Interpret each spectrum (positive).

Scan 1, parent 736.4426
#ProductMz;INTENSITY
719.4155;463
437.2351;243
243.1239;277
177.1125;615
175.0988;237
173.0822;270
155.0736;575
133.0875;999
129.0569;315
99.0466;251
Neutral losses: NH3 to 719.4155. Retention time: 4.3 min.

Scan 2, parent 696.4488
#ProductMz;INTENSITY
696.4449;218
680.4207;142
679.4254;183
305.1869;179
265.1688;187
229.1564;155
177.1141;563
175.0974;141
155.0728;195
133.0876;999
Neutral losses: NH3 to 679.4254. Retention time: 4.3 min.

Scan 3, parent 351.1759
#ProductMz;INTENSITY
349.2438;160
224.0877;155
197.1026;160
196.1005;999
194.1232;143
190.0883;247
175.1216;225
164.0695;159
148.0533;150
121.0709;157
Unassigned. Retention time: 4.4 min.

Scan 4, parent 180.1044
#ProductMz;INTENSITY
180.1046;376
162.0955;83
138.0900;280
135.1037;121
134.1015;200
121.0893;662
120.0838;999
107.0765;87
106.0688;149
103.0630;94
Neutral losses: C2H4O2 to 120.0838. Retention time: 4.4 min.

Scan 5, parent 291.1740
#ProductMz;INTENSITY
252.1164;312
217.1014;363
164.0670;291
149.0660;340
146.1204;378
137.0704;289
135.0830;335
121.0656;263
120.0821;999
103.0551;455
Low-mass fragments fit 121.0656 C8H9O+, 103.0551 C8H7+. Retention time: 4.5 min.

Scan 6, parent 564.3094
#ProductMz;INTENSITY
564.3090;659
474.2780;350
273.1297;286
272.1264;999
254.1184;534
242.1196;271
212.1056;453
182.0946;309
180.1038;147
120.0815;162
Low-mass fragments fit 120.0815 C8H10N+. Possible markers: 120.0815 (phenylalanine immonium). Retention time: 4.5 min.

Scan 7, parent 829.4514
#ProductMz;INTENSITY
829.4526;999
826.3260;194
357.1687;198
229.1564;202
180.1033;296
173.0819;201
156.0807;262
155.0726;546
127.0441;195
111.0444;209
Low-mass fragments fit 156.0807 C11H10N+. Retention time: 4.5 min.

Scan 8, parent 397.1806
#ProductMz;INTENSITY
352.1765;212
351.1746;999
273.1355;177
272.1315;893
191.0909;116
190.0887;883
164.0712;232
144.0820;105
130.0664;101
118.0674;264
Neutral losses: CH2O2 to 351.1746. Retention time: 4.5 min.

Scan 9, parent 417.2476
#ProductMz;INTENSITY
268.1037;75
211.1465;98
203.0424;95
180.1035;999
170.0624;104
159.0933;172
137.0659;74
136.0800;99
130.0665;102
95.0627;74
Unknown. Retention time: 4.6 min.

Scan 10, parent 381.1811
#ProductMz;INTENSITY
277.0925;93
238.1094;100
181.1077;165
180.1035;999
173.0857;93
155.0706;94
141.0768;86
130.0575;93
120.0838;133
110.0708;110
Unassigned. Retention time: 4.6 min.

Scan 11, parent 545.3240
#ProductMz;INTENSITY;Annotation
256.1338;331;
215.1395;342;C10H19N2O3+
213.1660;340;C13H25S+
180.1054;999;C7H18NO2S+
173.1297;460;
166.0865;467;C9H12NO2+
155.0719;316;
144.0768;342;
133.0871;519;
130.0904;471;
Best ion formula, uncertain: C27H49N2O7S+. This ion alone may not settle the call. Confidence 0.62. Retention time: 4.7 min.

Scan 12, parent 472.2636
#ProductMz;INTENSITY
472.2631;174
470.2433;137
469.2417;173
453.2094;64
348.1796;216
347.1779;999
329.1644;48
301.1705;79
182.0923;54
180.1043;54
Formula candidates: C26H38N3O3S+, score 0.26. Retention time: 4.8 min.

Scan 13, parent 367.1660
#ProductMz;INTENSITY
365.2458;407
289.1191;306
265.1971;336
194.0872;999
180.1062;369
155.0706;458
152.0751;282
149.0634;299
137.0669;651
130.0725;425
Neutral losses: C6H6 to 289.1191. Retention time: 4.8 min.

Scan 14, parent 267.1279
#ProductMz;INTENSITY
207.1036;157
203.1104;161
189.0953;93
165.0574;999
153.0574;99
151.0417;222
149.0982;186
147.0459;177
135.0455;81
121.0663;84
Neutral losses: CH2O2 + H2O to 203.1104. Formula candidates: C11H23O5S+, score 0.10. Retention time: 5.0 min.

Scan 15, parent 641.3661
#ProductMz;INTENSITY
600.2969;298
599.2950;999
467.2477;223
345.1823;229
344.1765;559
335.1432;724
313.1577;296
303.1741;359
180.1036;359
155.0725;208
Best ion formula, uncertain: C35H54NaO9+. This ion alone may not settle the call. Much of the strong signal is not assigned to this ion. Retention time: 5.1 min.

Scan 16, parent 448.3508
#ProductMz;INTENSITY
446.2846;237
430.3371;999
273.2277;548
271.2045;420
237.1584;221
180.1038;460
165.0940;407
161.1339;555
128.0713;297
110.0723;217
Neutral losses: H2O to 430.3371. Low-mass fragments fit 128.0713 C6H10NO2+. Retention time: 5.2 min.

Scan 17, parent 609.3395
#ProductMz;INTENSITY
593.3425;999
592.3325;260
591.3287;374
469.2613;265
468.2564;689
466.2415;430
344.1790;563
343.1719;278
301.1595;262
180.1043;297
Neutral losses: H2O to 591.3287. Formula candidates: C31H49N2O10+, score 0.10. Retention time: 5.2 min.

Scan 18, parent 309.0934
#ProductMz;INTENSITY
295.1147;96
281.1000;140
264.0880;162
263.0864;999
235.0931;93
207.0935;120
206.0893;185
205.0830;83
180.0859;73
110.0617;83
Neutral losses: CH2O2 to 263.0864. Formula candidates: C11H21N2O4S2+, score 0.31. Retention time: 5.3 min.

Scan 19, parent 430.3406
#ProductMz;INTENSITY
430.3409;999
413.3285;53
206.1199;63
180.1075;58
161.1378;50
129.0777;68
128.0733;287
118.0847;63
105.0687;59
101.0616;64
Low-mass fragments fit 118.0847 C5H12NO2+. Retention time: 5.4 min.

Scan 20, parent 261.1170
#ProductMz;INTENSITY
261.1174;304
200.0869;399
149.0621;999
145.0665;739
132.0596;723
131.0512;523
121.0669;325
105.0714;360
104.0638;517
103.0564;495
No confident match or formula. Retention time: 5.4 min.

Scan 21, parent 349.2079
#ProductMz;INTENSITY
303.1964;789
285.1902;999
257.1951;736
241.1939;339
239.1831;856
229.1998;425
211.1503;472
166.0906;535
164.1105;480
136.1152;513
Neutral losses: CH2O2 + H2O to 285.1902. Retention time: 5.5 min.

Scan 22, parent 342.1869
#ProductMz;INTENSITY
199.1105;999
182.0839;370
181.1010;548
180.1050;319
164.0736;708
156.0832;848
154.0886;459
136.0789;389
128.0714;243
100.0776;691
Low-mass fragments fit 128.0714 C6H10NO2+. Retention time: 5.5 min.

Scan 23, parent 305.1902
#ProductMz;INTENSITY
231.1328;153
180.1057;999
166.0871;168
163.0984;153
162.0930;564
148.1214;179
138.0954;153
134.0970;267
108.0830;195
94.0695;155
Unknown. Retention time: 5.6 min.

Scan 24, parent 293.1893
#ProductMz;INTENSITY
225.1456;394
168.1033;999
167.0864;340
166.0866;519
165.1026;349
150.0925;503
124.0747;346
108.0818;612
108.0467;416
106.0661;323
Low-mass fragments fit 108.0818 C7H10N+, 106.0661 C7H8N+. Retention time: 5.6 min.

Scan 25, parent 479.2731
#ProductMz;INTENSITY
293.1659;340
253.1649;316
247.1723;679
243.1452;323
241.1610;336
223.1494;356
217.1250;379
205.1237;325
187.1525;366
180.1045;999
Unassigned. Retention time: 5.6 min.

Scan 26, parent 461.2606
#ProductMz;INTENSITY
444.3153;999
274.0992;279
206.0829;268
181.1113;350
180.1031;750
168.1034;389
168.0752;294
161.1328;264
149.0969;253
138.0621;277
Low-mass fragments fit 161.1328 C12H17+, 149.0969 C10H13O+. Retention time: 5.6 min.

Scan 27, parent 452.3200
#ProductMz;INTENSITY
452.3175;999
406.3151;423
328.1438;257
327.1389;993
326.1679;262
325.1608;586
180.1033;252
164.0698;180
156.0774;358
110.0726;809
Neutral losses: CH2O2 to 406.3151. Retention time: 5.6 min.

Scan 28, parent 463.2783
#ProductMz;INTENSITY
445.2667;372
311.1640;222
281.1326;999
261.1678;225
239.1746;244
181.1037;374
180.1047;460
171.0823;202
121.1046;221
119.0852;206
Neutral losses: H2O to 445.2667. Low-mass fragments fit 119.0852 C9H11+. Retention time: 5.8 min.

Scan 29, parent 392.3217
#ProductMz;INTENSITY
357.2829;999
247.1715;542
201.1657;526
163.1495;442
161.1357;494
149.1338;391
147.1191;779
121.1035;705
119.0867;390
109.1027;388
Neutral losses: H2O + NH3 to 357.2829. Retention time: 5.8 min.

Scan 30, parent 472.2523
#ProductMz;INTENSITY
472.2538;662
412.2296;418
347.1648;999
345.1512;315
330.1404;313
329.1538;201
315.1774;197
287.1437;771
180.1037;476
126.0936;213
Neutral losses: C2H4O2 to 412.2296. Retention time: 5.8 min.

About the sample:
Organisms in the study include: Homo sapiens, Rattus norvegicus
Mass spectrometer: maXis
Preparation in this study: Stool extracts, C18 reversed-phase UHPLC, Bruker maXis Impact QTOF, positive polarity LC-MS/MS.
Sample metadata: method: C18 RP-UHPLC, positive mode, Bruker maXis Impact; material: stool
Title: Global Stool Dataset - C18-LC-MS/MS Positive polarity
